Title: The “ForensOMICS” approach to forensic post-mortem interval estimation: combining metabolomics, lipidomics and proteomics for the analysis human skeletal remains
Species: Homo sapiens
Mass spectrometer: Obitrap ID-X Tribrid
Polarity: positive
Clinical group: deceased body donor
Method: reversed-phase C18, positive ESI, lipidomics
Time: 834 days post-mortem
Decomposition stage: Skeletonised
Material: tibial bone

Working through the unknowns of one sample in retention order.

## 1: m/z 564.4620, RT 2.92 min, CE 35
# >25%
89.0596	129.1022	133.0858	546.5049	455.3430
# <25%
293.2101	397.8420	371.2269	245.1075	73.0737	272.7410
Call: By mass alone: 129.1022 C6H13N2O+, 89.0596 C4H9O2+. Often a marker: 89.0596 (polyethylene glycol unit); isomers are possible. The spectrum may be mixed.

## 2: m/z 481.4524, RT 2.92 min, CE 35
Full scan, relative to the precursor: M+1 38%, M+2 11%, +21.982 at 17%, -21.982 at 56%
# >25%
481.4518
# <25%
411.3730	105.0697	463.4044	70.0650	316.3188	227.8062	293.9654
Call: Composition C33H57N2+; not identified further. This scan alone may not settle the call. (p = 0.96).
Fragment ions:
- 481.4518 C33H57N2+ (precursor)
- 411.3730 C28H47N2+ (C5H10 lost)
- 105.0697 C8H9+
- 70.0650 C4H8N+

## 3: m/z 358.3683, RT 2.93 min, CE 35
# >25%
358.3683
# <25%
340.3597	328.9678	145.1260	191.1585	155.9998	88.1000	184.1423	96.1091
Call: Ion formula probably C22H48NO2+.

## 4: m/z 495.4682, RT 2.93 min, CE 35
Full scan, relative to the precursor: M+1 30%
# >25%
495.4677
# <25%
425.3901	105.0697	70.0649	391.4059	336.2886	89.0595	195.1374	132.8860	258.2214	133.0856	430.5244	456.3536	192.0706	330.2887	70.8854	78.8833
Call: By mass alone: 105.0697 C8H9+, 89.0595 C4H9O2+, 70.0649 C4H8N+. Often a marker: 89.0595 (polyethylene glycol unit), 70.0649 (proline immonium); isomers are possible.

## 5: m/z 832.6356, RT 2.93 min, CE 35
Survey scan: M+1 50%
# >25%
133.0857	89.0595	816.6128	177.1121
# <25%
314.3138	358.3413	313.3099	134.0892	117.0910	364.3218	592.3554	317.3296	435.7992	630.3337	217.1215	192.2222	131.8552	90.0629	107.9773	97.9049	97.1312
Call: Tentatively CCCCCCCCCCCCCCCCOCCOCCOCCOCCOCCOCCOCCOCCOCCOCCOCCOCCOCCO or a related isomer (C42H86O14, [M+NH4]+). Class: Organooxygen compounds. (p = 0.54).
Fragment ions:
- 592.3554 C25H54NO14+
- 364.3218 C23H42NO2+
- 313.3099 C20H41O2+
- 217.1215 C14H17O2+
- 177.1121 C8H17O4+
- 117.0910 C6H13O2+
- 89.0595 C4H9O2+
Possible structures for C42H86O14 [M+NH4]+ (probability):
- 0.54 CCCCCCCCCCCCCCCCOCCOCCOCCOCCOCCOCCOCCOCCOCCOCCOCCOCCOCCO
- 0.46 other

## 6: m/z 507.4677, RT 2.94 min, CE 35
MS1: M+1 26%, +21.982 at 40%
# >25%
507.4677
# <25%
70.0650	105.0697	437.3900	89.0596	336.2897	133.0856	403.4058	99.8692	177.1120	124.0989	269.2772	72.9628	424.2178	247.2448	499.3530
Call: By mass alone: 105.0697 C8H9+, 89.0596 C4H9O2+, 70.0650 C4H8N+. Often a marker: 89.0596 (polyethylene glycol unit), 70.0650 (proline immonium); isomers are possible.

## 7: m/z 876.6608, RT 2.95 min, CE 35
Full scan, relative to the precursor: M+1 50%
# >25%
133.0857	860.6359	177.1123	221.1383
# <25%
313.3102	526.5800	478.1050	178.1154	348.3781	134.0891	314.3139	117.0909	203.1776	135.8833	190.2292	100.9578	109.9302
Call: Composition C44H94NO15+; not identified further. This scan alone may not settle the call.

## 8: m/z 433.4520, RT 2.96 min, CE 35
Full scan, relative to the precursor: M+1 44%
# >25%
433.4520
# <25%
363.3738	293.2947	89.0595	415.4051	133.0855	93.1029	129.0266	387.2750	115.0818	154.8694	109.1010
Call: Ion formula probably C29H57N2+. This scan alone may not settle the call. (p = 0.73).
Fragment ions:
- 433.4520 C29H57N2+ (precursor)
- 363.3738 C24H47N2+ (C5H10 lost)
- 293.2947 C19H37N2+
- 109.1010 C8H13+
Possible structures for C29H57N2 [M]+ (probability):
- 0.14 1-decyl-3-pentyl-2-undecylimidazol-3-ium, CCCCCCCCCCCc1n(CCCCCCCCCC)cc[n+]1CCCCC
- 0.03 1-heptyl-3-pentyl-2-tetradecylimidazol-3-ium, CCCCCCCCCCCCCCc1n(CCCCCCC)cc[n+]1CCCCC
- 0.83 other

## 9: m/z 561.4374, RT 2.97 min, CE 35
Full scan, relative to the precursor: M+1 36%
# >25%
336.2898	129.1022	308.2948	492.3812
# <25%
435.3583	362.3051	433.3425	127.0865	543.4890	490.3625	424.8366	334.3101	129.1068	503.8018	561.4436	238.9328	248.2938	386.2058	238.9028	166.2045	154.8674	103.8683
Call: Ion formula probably C32H57N4O4+. This scan alone may not settle the call. (p = 0.72).
Fragment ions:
- 561.4436 C32H57N4O4+ (precursor)
- 490.3625 C28H48N3O4+ (C4H9N lost)
- 435.3583 C26H47N2O3+
- 433.3425 C26H45N2O3+
- 362.3051 C23H40NO2+
- 336.2898 C21H38NO2+
- 334.3101 C22H40NO+
- 308.2948 C20H38NO+
- 129.1022 C6H13N2O+
- 127.0865 C6H11N2O+

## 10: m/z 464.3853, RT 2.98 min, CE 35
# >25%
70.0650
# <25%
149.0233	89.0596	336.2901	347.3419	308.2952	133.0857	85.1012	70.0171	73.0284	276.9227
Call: Ion formula probably C27H50N3O3+. (p = 0.56).
Fragment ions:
- 347.3419 C23H43N2+
- 336.2901 C21H38NO2+
- 308.2952 C20H38NO+
- 149.0233 C8H5O3+
- 85.1012 C6H13+
- 73.0284 C3H5O2+
- 70.0650 C4H8N+

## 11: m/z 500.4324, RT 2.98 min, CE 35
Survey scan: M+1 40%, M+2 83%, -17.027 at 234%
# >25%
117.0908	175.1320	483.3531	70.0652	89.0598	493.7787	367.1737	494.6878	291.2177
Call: Ion formula probably C29H58NO5+. This scan alone may not settle the call. (p = 0.74).
Fragment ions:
- 175.1320 C9H19O3+
- 117.0908 C6H13O2+

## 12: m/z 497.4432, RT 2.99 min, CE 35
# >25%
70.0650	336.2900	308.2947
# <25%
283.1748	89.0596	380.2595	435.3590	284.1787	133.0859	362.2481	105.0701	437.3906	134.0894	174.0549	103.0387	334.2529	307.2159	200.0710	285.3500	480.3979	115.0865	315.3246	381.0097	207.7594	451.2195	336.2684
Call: By mass alone: 115.0865 C5H11N2O+, 105.0701 C8H9+, 103.0387 C4H7O3+, 89.0596 C4H9O2+, 70.0650 C4H8N+. Often a marker: 89.0596 (polyethylene glycol unit), 70.0650 (proline immonium); isomers are possible. The spectrum may be mixed.

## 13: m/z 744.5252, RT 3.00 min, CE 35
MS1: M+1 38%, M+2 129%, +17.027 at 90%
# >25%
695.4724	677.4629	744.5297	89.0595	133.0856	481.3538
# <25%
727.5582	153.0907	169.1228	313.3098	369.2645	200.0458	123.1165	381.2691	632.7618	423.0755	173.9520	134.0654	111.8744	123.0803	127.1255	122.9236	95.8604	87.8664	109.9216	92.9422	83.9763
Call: By mass alone: 169.1228 C10H17O2+, 123.1165 C9H15+, 123.0803 C8H11O+, 89.0595 C4H9O2+. Often a marker: 89.0595 (polyethylene glycol unit); isomers are possible.

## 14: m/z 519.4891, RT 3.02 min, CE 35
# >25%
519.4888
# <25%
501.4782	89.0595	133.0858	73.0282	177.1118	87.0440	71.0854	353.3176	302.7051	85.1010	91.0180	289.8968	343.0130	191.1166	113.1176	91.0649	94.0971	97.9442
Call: Precursor loses H2O to 501.4782. By mass alone: 89.0595 C4H9O2+, 87.0440 C4H7O2+, 85.1010 C6H13+, 73.0282 C3H5O2+, 71.0854 C5H11+. Often a marker: 89.0595 (polyethylene glycol unit); isomers are possible. The spectrum may be mixed.

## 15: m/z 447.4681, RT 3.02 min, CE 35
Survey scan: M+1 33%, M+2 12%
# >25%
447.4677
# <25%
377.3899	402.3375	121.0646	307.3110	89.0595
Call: Tentatively 2-heptadecyl-1,3-dipentylimidazol-1-ium, CCCCCCCCCCCCCCCCCc1n(CCCCC)cc[n+]1CCCCC or a related isomer (C30H59N2, [M]+). (p = 0.52).
Fragment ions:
- 447.4677 C30H59N2+ (precursor)
- 377.3899 C25H49N2+ (C5H10 lost)
- 307.3110 C20H39N2+
Possible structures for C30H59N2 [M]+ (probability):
- 0.52 2-heptadecyl-1,3-dipentylimidazol-1-ium, CCCCCCCCCCCCCCCCCc1n(CCCCC)cc[n+]1CCCCC
- 0.08 1-decyl-2-dodecyl-3-pentylimidazol-3-ium, CCCCCCCCCCCCc1n(CCCCCCCCCC)cc[n+]1CCCCC
- 0.40 other

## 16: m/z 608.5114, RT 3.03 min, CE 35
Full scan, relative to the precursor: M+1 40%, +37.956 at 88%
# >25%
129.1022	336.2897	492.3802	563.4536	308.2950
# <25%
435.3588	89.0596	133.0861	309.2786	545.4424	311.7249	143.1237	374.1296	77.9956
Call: Precursor loses C2H7N to 563.4536. By mass alone: 129.1022 C6H13N2O+, 89.0596 C4H9O2+.
